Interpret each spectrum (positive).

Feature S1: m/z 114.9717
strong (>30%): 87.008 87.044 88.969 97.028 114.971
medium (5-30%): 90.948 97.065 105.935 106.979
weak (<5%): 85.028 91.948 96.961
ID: Reads as inorganic or metal-containing ion. This scan alone may not settle the call. Elutes at 2.7 min.

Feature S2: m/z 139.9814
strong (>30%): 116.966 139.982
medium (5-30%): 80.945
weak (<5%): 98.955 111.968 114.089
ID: Reads as inorganic or metal-containing ion. Elutes at 2.7 min.

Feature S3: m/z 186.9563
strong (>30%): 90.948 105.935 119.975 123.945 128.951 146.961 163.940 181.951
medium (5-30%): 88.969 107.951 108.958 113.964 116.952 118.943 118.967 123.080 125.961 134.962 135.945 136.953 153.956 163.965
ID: Reads as inorganic or metal-containing ion. Elutes at 2.7 min.

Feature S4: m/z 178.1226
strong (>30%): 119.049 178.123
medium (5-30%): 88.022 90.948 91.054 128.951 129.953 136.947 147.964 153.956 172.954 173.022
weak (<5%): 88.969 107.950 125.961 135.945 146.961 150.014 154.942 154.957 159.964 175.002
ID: The ion is C11H16NO+. Elutes at 2.7 min.

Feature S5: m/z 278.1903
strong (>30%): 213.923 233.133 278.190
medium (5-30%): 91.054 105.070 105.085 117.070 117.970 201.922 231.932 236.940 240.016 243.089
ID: The ion is C20H24N+. Elutes at 2.8 min.

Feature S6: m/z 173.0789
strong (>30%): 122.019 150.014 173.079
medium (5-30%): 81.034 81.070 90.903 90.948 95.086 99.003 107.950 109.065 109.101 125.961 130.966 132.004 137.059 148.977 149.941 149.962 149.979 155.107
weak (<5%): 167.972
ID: Tentative composition C6H14NaO4+. This spectrum alone may not be enough to confirm it. Some main peaks are unassigned, so the spectrum may be mixed. Elutes at 2.8 min.

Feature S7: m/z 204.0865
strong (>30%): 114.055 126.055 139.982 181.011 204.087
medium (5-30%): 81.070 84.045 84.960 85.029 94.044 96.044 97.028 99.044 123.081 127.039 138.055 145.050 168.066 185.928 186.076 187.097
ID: The ion is C8H14NO5+. Elutes at 2.8 min.
Fragment ions: 81.070 C6H9+ | 84.045 C4H6NO+ | 85.029 C4H5O2+ | 96.044 C5H6NO+ | 97.028 C5H5O2+ | 99.044 C5H7O2+ | 114.055 C5H8NO2+ (loss of C3H6O3) | 126.055 C6H8NO2+ (loss of C2H6O3) | 127.039 C6H7O3+ (loss of C2H7NO2) | 138.055 C7H8NO2+ (loss of CH6O3) | 145.050 C6H9O4+ (loss of C2H5NO) | 168.066 C8H10NO3+ (loss of 2 H2O) | 186.076 C8H12NO4+ (loss of H2O) | 204.087 C8H14NO5+ precursor

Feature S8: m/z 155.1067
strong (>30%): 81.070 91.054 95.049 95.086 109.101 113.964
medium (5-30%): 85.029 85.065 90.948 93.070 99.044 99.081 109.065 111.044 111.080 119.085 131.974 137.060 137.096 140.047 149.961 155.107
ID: C9H15O2+; most likely C9H14O2 as [M+H]+. No structure assigned. Elutes at 2.9 min.
Fragment ions: 81.070 C6H9+ (loss of C3H6O2) | 85.029 C4H5O2+ (loss of C5H10) | 85.065 C5H9O+ (loss of C4H6O) | 91.054 C7H7+ (loss of C2H8O2) | 93.070 C7H9+ (loss of C2H6O2) | 95.049 C6H7O+ (loss of C3H8O) | 95.086 C7H11+ (loss of C2H4O2) | 99.044 C5H7O2+ (loss of C4H8) | 99.081 C6H11O+ (loss of C3H4O) | 109.065 C7H9O+ (loss of C2H6O) | 109.101 C8H13+ (loss of CH2O2) | 111.044 C6H7O2+ (loss of C3H8) | 111.080 C7H11O+ (loss of C2H4O) | 119.085 C9H11+ (loss of 2 H2O) | 137.096 C9H13O+ (loss of H2O) | 155.107 C9H15O2+ precursor
Candidates for C9H14O2 [M+H]+, with the chance of each: 5-pent-1-enyloxolan-2-one, CCCC=CC1CCC(=O)O1 (0.07) | 5-(3-methylbut-1-enyl)oxolan-2-one, CC(C)C=CC1CCC(=O)O1 (0.04) | other (0.89)

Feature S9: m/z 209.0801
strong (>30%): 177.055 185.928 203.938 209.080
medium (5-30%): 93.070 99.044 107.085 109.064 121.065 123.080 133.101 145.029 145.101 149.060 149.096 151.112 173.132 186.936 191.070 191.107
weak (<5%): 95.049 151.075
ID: The ion is C11H13O4+. Elutes at 3.1 min.

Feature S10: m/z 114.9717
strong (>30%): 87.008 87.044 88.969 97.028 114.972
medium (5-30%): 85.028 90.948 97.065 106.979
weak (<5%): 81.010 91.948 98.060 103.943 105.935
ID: No confident formula. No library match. Elutes at 3.1 min.

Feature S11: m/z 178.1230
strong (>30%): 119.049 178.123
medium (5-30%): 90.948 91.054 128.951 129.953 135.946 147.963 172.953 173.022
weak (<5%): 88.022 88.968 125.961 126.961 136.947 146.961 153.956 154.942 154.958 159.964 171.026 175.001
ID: Tentative composition C11H16NO+. Elutes at 3.1 min.

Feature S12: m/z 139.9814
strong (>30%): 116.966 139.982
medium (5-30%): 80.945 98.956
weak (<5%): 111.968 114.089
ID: Reads as inorganic or metal-containing ion. Elutes at 3.1 min.

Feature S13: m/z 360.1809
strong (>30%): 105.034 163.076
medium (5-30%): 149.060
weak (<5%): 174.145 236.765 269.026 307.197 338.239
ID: Tentative composition C20H26NO5+. Elutes at 3.4 min.
Fragment ions: 105.034 C7H5O+ | 149.060 C9H9O2+ | 163.076 C10H11O2+
Candidates for C20H22O5 [M+NH4]+, with the chance of each: Di(propylene glycol) dibenzoate, CC(COCC(C)OC(=O)c1ccccc1)OC(=O)c1ccccc1 (0.29) | 2-(2-benzoyloxypropoxy)propyl benzoate, CC(COC(=O)c1ccccc1)OCC(C)OC(=O)c1ccccc1 (0.19) | 2-(1-benzoyloxypropan-2-yloxy)propyl benzoate, CC(COC(=O)c1ccccc1)OC(C)COC(=O)c1ccccc1 (0.06) | 3-(3-benzoyloxypropoxy)propyl benzoate, O=C(OCCCOCCCOC(=O)c1ccccc1)c1ccccc1 (0.04) | other (0.42)

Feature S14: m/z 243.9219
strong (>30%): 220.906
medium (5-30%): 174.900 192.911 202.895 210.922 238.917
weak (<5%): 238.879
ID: Reads as inorganic or metal-containing ion. Elutes at 3.4 min.

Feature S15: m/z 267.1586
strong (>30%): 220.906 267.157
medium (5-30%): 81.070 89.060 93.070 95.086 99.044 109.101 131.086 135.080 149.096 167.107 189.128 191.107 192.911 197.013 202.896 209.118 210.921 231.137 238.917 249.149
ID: Neutral losses: H2O to 249.149, 2 H2O to 231.137. No confident formula. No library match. Elutes at 3.5 min.

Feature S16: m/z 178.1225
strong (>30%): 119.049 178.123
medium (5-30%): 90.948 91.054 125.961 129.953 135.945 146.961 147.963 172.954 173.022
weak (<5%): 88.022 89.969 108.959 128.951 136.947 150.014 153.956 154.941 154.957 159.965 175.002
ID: The ion is C11H16NO+. Elutes at 3.8 min.

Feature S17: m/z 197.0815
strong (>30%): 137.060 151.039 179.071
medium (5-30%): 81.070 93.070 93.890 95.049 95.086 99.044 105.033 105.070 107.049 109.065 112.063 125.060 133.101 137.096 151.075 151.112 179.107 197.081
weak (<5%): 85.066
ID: Tentatively beta-Hydroxypropiovanillone, COc1cc(C(=O)CCO)ccc1O or a related isomer (C10H12O4, [M+H]+). Likely class: Organooxygen compounds. Elutes at 3.9 min.
Fragment ions: 81.070 C6H9+ | 85.066 C5H9O+ | 93.070 C7H9+ | 95.049 C6H7O+ | 95.086 C7H11+ | 99.044 C5H7O2+ (loss of C5H6O2) | 105.033 C7H5O+ (loss of C3H8O3) | 105.070 C8H9+ (loss of C2H4O4) | 107.049 C7H7O+ (loss of C3H6O3) | 109.065 C7H9O+ (loss of C3H4O3) | 125.060 C7H9O2+ (loss of C3H4O2) | 137.060 C8H9O2+ (loss of C2H4O2) | 151.039 C8H7O3+ (loss of C2H6O) | 151.075 C9H11O2+ (loss of CH2O2) | 179.071 C10H11O3+ (loss of H2O) | 197.081 C10H13O4+ precursor
Candidates for C10H12O4 [M+H]+, with the chance of each: beta-Hydroxypropiovanillone, COc1cc(C(=O)CCO)ccc1O (0.33) | 3-hydroxy-1-(3-hydroxy-4-methoxyphenyl)propan-1-one, COc1ccc(C(=O)CCO)cc1O (0.03) | other (0.64)

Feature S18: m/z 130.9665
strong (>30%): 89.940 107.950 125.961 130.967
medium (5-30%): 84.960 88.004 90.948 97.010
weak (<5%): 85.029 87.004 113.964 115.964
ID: Reads as inorganic or metal-containing ion. Elutes at 3.9 min.

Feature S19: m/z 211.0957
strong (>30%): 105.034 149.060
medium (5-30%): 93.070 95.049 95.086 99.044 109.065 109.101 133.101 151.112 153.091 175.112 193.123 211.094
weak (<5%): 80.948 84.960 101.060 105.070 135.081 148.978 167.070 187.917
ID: Tentatively 2-(2-Hydroxyethoxy)ethyl benzoate, O=C(OCCOCCO)c1ccccc1 or a related isomer (C11H14O4, [M+H]+). Likely class: Benzene and substituted derivatives. Elutes at 4.1 min.
Fragment ions: 93.070 C7H9+ | 95.049 C6H7O+ | 95.086 C7H11+ | 99.044 C5H7O2+ | 101.060 C5H9O2+ | 105.034 C7H5O+ | 105.070 C8H9+ | 109.065 C7H9O+ | 109.101 C8H13+ | 133.101 C10H13+ (loss of CH2O4) | 135.081 C9H11O+ (loss of C2H4O3) | 149.060 C9H9O2+ (loss of C2H6O2) | 153.091 C9H13O2+ (loss of C2H2O2) | 167.070 C9H11O3+ (loss of C2H4O) | 211.094 C11H15O4+ precursor
Candidates for C11H14O4 [M+H]+, with the chance of each: 2-(2-Hydroxyethoxy)ethyl benzoate, O=C(OCCOCCO)c1ccccc1 (0.46) | other (0.54)

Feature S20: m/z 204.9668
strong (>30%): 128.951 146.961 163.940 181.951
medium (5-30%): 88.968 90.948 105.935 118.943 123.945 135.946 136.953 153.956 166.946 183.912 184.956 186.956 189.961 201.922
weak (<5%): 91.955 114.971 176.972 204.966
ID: Reads as inorganic or metal-containing ion. Elutes at 4.6 min.

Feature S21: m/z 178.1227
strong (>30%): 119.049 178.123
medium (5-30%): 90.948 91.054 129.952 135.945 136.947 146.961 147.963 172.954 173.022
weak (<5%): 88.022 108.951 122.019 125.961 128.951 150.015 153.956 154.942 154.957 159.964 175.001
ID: The ion is C11H16NO+. Elutes at 4.6 min.

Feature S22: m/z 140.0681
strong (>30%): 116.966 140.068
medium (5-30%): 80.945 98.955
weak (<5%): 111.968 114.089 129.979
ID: Reads as inorganic or metal-containing ion. Elutes at 4.8 min.

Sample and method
Run details: blank or medium control
